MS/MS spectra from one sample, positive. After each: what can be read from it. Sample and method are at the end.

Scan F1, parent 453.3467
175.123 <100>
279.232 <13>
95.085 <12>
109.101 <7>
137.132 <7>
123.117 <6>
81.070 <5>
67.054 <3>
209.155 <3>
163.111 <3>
Best ion formula, uncertain: C29H45N2O2+. Estimated probability 0.82. Eluted at 10.2 min.
Peaks:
- 279.232 = C18H31O2+
- 175.123 = C11H15N2+
- 137.132 = C10H17+
- 123.117 = C9H15+
- 109.101 = C8H13+
- 95.085 = C7H11+
- 81.070 = C6H9+

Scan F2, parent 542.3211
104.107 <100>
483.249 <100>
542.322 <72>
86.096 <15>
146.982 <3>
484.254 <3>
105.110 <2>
Likely formula C26H50NO7P ([M+Na]+, ion C26H50NNaO7P+). Class: Glycerophospholipids. Estimated probability 0.96. Eluted at 10.4 min.
Peaks:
- 542.322 = C26H50NNaO7P+ precursor
- 483.249 = C23H41NaO7P+
- 104.107 = C5H14NO+
- 86.096 = C5H12N+

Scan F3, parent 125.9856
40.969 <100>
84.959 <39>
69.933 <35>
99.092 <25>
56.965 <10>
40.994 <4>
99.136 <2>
Reads as inorganic or metal-containing ion. Estimated probability 0.80. Eluted at 10.5 min.

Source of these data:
Source: Aspergillus section Flavi
Instrument: Agilent Quadrupole Time-of-Flight LC/MS
Preparation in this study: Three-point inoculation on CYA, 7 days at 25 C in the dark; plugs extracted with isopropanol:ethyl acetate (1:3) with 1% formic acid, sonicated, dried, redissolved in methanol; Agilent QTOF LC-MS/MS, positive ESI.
Run details: extract: isopropanol:ethyl acetate (1:3) with 1% formic acid; medium: Czapek yeast agar (CYA); material: agar culture plugs; time: 7 days
Dataset: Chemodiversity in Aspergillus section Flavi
